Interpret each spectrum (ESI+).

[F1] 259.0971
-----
mz: 177.0562, int: 4.99 C10H9O3+ (loss of C5H6O);
mz: 189.0571, int: 7.49;
mz: 201.0545, int: 4.99 C12H9O3+ (loss of C3H6O);
mz: 205.0506, int: 10.67 C11H9O4+ (loss of C4H6);
mz: 216.9239, int: 4.30;
mz: 227.0697, int: 7.42 C14H11O3+ (loss of CH4O);
mz: 229.0502, int: 32.62 C13H9O4+ (loss of C2H6);
mz: 234.9442, int: 8.86;
mz: 252.9458, int: 5.80;
mz: 259.0971, int: 100.00 C15H15O4+ precursor
-----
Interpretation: C15H15O4+; most likely C15H14O4 as [M+H]+. No structure assigned. Retention 343 s.
Chance of each structure for C15H14O4 [M+H]+: Xanthoxyletin, COc1c2c(cc3oc(=O)ccc13)OC(C)(C)C=C2: 0.24 | 5-Methoxyseselin, COc1cc2c(c3oc(=O)ccc13)C=CC(C)(C)O2: 0.07 | none of these: 0.69

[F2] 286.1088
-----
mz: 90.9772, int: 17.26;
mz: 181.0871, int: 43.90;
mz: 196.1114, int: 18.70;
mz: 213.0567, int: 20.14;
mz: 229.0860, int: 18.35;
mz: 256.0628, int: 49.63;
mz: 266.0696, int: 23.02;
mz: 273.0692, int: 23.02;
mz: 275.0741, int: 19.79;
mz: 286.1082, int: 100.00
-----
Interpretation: Best ion formula, uncertain: C16H16NO4+. This scan alone may not settle the call. Retention 352 s.

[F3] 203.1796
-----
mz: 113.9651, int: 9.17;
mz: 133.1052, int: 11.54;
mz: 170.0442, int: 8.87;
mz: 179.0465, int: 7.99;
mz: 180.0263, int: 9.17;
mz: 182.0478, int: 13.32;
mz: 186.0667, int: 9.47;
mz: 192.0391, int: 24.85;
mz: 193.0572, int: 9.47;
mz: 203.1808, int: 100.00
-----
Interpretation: Ion formula C15H23+; adduct and structure open. This scan alone may not settle the call. Retention 342 s.

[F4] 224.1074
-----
mz: 105.0330, int: 100.00 C7H5O+ (loss of C8H9N);
mz: 106.0363, int: 10.56;
mz: 199.9984, int: 5.11;
mz: 224.1068, int: 43.38 C15H14NO+ precursor
-----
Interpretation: Ion formula C15H14NO+; adduct and structure open. This scan alone may not settle the call. Retention 343 s.

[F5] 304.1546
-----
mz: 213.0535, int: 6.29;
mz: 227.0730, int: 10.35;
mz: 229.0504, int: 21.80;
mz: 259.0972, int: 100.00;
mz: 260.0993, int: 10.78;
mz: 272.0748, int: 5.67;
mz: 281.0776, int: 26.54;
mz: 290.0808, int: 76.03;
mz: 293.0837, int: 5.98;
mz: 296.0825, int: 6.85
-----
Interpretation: Best ion formula, uncertain: C17H22NO4+. This scan alone may not settle the call. Some main peaks are unassigned, so the spectrum may be mixed. Retention 349 s.

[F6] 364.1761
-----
mz: 85.0647, int: 7.73 C5H9O+;
mz: 175.0398, int: 16.59 C10H7O3+ (loss of C9H19NO3);
mz: 227.0709, int: 48.19;
mz: 245.0812, int: 100.00 C14H13O4+ (loss of C5H13NO2);
mz: 246.0853, int: 11.36;
mz: 319.0502, int: 6.33;
mz: 329.1393, int: 76.46 C19H21O5+ (loss of H2O + NH3);
mz: 330.1413, int: 11.36;
mz: 347.1488, int: 57.62 C19H23O6+ (loss of NH3);
mz: 348.1540, int: 14.26
-----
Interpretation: Tentatively CC(C)CC(=O)OC1C(O)c2c(ccc3ccc(=O)oc23)OC1(C)C or a related isomer (C19H22O6, [M+NH4]+). Class: Coumarins and derivatives. Retention 355 s.
Chance of each structure for C19H22O6 [M+NH4]+: CC(C)CC(=O)OC1C(O)c2c(ccc3ccc(=O)oc23)OC1(C)C: 0.34 | CC(C)CC(=O)OC1c2c(ccc3ccc(=O)oc23)OC(C)(C)C1O: 0.08 | CCC(C)C(=O)OC1C(O)c2c(ccc3ccc(=O)oc23)OC1(C)C: 0.06 | CCC(C)C(=O)OC1c2c(ccc3ccc(=O)oc23)OC(C)(C)C1O: 0.03 | none of these: 0.49

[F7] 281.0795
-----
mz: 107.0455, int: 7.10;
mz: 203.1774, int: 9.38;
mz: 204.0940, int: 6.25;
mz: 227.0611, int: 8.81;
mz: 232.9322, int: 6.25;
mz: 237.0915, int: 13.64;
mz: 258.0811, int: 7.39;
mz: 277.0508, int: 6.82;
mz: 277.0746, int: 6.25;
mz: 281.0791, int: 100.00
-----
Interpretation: Best ion formula, uncertain: C15H14NaO4+. This scan alone may not settle the call. Retention 345 s.

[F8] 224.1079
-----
mz: 77.0387, int: 2.84;
mz: 105.0332, int: 100.00 C7H5O+ (loss of C8H9N);
mz: 106.0384, int: 8.26;
mz: 176.9817, int: 7.51;
mz: 199.9975, int: 8.64;
mz: 200.9940, int: 2.21;
mz: 209.0274, int: 2.84;
mz: 209.0517, int: 4.98;
mz: 221.0567, int: 2.52;
mz: 224.1070, int: 54.39 C15H14NO+ precursor
-----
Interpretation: Ion formula C15H14NO+; adduct and structure open. This scan alone may not settle the call. Retention 341 s.

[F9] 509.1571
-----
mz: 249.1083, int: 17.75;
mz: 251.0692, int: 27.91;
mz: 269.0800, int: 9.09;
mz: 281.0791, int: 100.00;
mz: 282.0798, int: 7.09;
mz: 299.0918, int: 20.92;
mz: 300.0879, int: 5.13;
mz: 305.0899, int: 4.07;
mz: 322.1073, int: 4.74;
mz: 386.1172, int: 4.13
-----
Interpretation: C29H26NaO7+; most likely C29H26O7 as [M+Na]+. No structure assigned. This scan alone may not settle the call. Retention 350 s.

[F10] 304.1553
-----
mz: 213.0539, int: 3.19;
mz: 227.0710, int: 9.32 C14H11O3+ (loss of C3H11NO);
mz: 229.0496, int: 19.45;
mz: 230.0600, int: 3.23;
mz: 244.0711, int: 4.44;
mz: 259.0975, int: 100.00 C15H15O4+ (loss of C2H7N);
mz: 260.0999, int: 15.39;
mz: 281.0732, int: 16.15;
mz: 290.0818, int: 22.92;
mz: 296.0794, int: 6.45
-----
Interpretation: Best ion formula, uncertain: C17H22NO4+. Retention 347 s.

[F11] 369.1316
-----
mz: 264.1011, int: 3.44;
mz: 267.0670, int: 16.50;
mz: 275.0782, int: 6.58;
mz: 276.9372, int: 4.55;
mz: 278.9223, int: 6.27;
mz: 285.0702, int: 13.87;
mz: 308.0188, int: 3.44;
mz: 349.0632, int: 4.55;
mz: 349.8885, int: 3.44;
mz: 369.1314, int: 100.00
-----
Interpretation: Best ion formula, uncertain: C19H22NaO6+. This scan alone may not settle the call. Retention 352 s.

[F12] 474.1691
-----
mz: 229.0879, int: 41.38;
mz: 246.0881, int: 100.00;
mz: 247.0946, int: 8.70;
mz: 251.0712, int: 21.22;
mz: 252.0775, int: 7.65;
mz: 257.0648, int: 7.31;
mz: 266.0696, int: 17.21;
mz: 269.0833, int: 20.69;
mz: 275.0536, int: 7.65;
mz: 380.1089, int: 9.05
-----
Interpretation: Candidate ion formulas, none certain: C23H28N3O6S+ (score 0.11, explains 75%). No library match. Retention 343 s.

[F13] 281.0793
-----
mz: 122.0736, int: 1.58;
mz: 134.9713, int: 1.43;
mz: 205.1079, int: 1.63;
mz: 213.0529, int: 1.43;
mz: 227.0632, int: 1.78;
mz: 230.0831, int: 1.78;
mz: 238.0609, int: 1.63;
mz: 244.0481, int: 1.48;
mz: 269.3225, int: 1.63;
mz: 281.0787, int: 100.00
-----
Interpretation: Best ion formula, uncertain: C15H14NaO4+. This scan alone may not settle the call. Retention 345 s.

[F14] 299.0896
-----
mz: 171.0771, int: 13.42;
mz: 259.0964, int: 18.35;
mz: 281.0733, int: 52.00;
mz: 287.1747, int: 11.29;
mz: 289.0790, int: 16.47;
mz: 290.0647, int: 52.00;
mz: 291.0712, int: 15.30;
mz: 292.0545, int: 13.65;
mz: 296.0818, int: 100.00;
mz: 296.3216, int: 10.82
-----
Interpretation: Best ion formula, uncertain: C15H16NaO5+. This scan alone may not settle the call. Some main peaks are unassigned, so the spectrum may be mixed. Retention 348 s.

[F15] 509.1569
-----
mz: 229.0827, int: 7.62 C12H14NaO3+;
mz: 249.1104, int: 22.24;
mz: 250.1130, int: 5.25;
mz: 251.0670, int: 34.91 C14H12NaO3+;
mz: 252.0739, int: 9.89;
mz: 281.0795, int: 100.00;
mz: 282.0809, int: 9.37;
mz: 299.0858, int: 41.92;
mz: 401.0914, int: 4.94;
mz: 402.1422, int: 5.15
-----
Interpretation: C29H26NaO7+; most likely C29H26O7 as [M+Na]+. No structure assigned. This scan alone may not settle the call. Retention 351 s.

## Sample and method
Organism or sample type: Citrus sinensis
Instrument: maXis 4G
Preparation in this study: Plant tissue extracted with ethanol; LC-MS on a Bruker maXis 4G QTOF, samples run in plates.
Run details: strain: Parson Brown; hlb disease rating: 4.5; material: Roots; health: Sick; genotype: rootstock: Sour Orange
Project: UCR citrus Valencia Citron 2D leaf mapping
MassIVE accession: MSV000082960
